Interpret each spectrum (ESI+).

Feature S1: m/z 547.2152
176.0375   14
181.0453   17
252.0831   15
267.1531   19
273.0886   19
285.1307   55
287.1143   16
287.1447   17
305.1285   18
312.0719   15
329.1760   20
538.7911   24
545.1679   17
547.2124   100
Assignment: Tentative composition C26H36NaO11+. Another ion of the same compound would help confirm this. Retention time: 3.0 min.
Fragment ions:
- 547.2124: C26H36NaO11+ precursor
- 287.1143: C13H19O7+
- 181.0453: C7H10NaO4+

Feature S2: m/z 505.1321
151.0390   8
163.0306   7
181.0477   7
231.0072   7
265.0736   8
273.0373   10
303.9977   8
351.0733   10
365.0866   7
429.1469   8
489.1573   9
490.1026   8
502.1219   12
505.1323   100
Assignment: The ion is C22H26NaO12+. Another ion of the same compound would help confirm this. Retention time: 2.9 min.

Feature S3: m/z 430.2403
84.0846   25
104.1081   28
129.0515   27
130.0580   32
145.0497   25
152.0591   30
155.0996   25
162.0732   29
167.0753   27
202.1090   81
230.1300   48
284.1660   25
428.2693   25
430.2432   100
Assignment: Tentative composition C21H36NO8+. A better scan would help confirm this. Retention time: 2.9 min.

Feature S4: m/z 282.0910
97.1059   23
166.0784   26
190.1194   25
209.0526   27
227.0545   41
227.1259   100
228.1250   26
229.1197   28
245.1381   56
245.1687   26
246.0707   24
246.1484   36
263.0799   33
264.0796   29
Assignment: Mass differences fit H2O to 264.0796, 2 H2O to 246.0707. No confident formula. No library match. Retention time: 3.0 min.

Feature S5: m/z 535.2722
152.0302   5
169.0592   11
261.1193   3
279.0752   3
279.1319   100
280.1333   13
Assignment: Tentative composition C24H40N4NaO8+. Retention time: 2.8 min.

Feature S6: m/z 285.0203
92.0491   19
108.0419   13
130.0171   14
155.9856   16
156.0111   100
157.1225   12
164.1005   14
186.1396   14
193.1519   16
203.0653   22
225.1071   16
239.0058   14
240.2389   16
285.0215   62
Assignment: [M+H]+ of C10H9ClN4O2S; best candidate, uncertain: Sulfachloropyridazine, Nc1ccc(S(=O)(=O)Nc2ccc(Cl)nn2)cc1. Retention time: 2.8 min.

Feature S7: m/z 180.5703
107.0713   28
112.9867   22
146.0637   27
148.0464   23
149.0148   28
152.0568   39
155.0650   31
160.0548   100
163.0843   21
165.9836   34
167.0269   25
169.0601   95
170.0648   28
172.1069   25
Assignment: No confident formula. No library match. Retention time: 3.0 min.

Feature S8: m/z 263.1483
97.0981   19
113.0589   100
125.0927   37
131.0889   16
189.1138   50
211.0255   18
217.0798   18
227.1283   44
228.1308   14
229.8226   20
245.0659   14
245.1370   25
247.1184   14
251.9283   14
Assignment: Tentative composition C12H23O6+. A better scan would help confirm this. Retention time: 3.0 min.
Fragment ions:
- 247.1184: C11H19O6+
- 245.1370: C12H21O5+
- 227.1283: C12H19O4+
- 189.1138: C9H17O4+
- 113.0589: C6H9O2+

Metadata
Source: Homo sapiens
Acquired on: maXis
Study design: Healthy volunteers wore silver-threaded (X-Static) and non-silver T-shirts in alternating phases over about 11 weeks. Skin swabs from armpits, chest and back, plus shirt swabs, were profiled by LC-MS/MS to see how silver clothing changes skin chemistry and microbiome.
Sample metadata: material: skin swab, armpit; time: Week 7; clinical group: healthy; method: reverse phase C18, positive ESI, Maxis Impact II
Study: Lululemon clothes study
Tags: clothes, beauty
